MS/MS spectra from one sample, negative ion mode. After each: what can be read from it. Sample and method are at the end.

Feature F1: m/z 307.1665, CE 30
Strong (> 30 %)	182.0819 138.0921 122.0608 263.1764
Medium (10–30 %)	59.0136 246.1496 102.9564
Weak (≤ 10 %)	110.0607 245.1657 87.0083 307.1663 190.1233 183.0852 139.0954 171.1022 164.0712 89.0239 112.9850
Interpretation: C16H23N2O4-; most likely C16H24N2O4 as [M-H]-. No structure assigned.

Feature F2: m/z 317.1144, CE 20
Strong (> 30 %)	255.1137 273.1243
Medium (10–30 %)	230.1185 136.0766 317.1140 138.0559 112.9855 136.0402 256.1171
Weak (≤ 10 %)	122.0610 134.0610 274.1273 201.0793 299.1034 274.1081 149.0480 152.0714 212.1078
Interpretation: Tentatively C=CC1=C(C)C(O)(C=C2NC(=O)C(CCC(=O)O)=C2C)NC1=O or a related isomer (C16H18N2O5, [M-H]-).
Ranked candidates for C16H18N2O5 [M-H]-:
  8% C=CC1=C(C)C(O)(C=C2NC(=O)C(CCC(=O)O)=C2C)NC1=O
  7% C=CC1=C(C)C(=O)NC1(O)C=C1NC(=O)C(CCC(=O)O)=C1C
  4% C=CC1=C(C)C(=CC2(O)NC(=O)C(CCC(=O)O)=C2C)NC1=O
  81% other

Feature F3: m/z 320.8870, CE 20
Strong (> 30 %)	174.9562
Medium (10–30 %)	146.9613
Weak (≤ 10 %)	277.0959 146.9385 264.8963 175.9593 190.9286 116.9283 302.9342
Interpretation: Reads as inorganic or metal-containing ion.

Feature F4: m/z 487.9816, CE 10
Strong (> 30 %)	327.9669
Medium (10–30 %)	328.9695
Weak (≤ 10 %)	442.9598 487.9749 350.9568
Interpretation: Reads as inorganic or metal-containing ion.

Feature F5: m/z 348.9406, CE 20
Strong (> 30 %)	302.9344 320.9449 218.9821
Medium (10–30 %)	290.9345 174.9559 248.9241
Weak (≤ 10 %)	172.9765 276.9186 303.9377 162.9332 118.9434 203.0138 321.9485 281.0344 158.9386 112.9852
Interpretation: Reads as inorganic or metal-containing ion.

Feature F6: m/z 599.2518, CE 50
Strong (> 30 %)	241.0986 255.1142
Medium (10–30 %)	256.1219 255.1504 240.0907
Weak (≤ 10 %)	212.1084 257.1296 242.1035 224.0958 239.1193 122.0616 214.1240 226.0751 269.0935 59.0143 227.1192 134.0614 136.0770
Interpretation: Best ion formula, uncertain: C33H35N4O7-. Class: Tetrapyrroles and derivatives.

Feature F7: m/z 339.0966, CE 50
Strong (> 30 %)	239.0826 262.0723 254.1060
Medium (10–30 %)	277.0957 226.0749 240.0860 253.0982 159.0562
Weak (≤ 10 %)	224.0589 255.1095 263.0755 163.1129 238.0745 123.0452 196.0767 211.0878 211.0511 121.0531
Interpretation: C16H16N2NaO5-; most likely C16H18N2O5 as [M+Na-2H]-. No structure assigned. Another ion of the same compound would help confirm this.

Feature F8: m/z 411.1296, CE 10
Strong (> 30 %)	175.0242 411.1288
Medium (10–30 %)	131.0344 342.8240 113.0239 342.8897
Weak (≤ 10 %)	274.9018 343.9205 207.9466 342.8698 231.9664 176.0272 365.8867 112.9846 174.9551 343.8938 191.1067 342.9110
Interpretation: C19H23O10-; most likely C19H24O10 as [M-H]-. No structure assigned.

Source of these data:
Study organism: Homo sapiens
Title: Recurrent unidentified spectra of human plasma (consensus spectra)
